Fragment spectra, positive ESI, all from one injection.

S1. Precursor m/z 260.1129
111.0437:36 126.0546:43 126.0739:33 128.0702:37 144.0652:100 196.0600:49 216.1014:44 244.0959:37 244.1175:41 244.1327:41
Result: Ion formula probably C11H18NO6+. (p = 0.75). It comes off at 1.6 min.
Peaks: 196.0600: C9H10NO4+ (loss of C2H8O2) | 144.0652: C6H10NO3+ | 128.0702: C6H10NO2+ | 126.0546: C6H8NO2+ | 111.0437: C6H7O2+

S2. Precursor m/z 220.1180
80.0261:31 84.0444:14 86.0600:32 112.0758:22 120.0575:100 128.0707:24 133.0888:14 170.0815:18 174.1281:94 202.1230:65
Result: Ion formula probably C9H18NO5+. (p = 0.57). It comes off at 1.7 min.
Peaks: 170.0815: C8H12NO3+ (loss of CH6O2) | 128.0707: C6H10NO2+ (loss of C3H8O3) | 120.0575: C8H8O+• | 112.0758: C6H10NO+ | 86.0600: C4H8NO+ | 84.0444: C4H6NO+ | 80.0261: C5H4O+•

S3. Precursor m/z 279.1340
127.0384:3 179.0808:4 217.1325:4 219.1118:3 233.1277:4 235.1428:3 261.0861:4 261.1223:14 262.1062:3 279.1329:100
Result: Ion C14H19N2O4+, likely [M+H]+ of C14H18N2O4; structure open. (p = 0.81). It comes off at 1.8 min.
Peaks: 279.1329: precursor | 262.1062: C14H16NO4+ (loss of NH3) | 261.1223: C14H17N2O3+ (loss of H2O) | 235.1428: C13H19N2O2+ (loss of CO2) | 233.1277: C13H17N2O2+ (loss of CH2O2) | 219.1118: C12H15N2O2+ (loss of C2H4O2) | 217.1325: C13H17N2O+ (loss of CH2O3) | 179.0808: C9H11N2O2+ | 127.0384: C6H7O3+

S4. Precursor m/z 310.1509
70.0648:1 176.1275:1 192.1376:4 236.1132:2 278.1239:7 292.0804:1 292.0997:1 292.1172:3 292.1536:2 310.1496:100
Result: Likely metal adduct ion. (p = 0.56). It comes off at 1.9 min.

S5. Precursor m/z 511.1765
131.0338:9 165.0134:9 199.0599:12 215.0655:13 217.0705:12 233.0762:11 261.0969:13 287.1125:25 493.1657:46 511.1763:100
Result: Precursor loses H2O to 493.1657. Tentative formulas, best first: C19H31N2O14+, score 0.77; C21H36O10PS+, score 0.09. Assuming C19H31N2O14+: assigned ions: 493.1657 C19H29N2O13+, 287.1125 C13H19O7+, 261.0969 C11H17O7+, 233.0762 C8H13N2O6+, 217.0705 C9H13O6+, 215.0655 C8H11N2O5+, 199.0599 C9H11O5+, 165.0134 C3H5N2O6+, 131.0338 C5H7O4+. It comes off at 1.7 min.

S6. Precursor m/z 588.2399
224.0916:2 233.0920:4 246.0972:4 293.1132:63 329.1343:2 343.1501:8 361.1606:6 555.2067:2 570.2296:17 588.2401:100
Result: Tentative formulas, best first: C25H38N3O13+, score 0.36. It comes off at 1.6 min.

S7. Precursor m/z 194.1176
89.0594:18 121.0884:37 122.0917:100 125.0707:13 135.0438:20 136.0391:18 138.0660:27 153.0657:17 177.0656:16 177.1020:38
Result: Composition C11H16NO2+; not identified further. Much of the strong signal is not assigned to this ion. It comes off at 1.7 min.

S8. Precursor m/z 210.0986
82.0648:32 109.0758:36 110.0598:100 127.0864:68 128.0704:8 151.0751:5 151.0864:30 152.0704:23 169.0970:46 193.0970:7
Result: Ion C8H12N5O2+, likely [M+H]+ of C8H11N5O2; structure open. This scan alone may not settle the call. (p = 0.90). It comes off at 1.7 min.
Chance of each structure for C8H11N5O2 [M+H]+: 8-hydroxy-6-imino-1,3,9-trimethylpurin-2-one, Cn1c(=N)c2nc(O)n(C)c2n(C)c1=O (0.07) | 2-amino-6-methoxy-7,9-dimethylpurin-8-one, COc1nc(N)nc2c1n(C)c(=O)n2C (0.06) | 8-Aminocaffeine, Cn1c(=O)c2c(nc(N)n2C)n(C)c1=O (0.03) | none of these (0.84)
Peaks: 128.0704: C6H10NO2+ (loss of C2H2N4) | 127.0864: C6H11N2O+ (loss of C2HN3O) | 110.0598: C6H8NO+ | 109.0758: C6H9N2+ | 82.0648: C5H8N+

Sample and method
Mass spectrometer: Orbitrap Fusion Lumos
Method: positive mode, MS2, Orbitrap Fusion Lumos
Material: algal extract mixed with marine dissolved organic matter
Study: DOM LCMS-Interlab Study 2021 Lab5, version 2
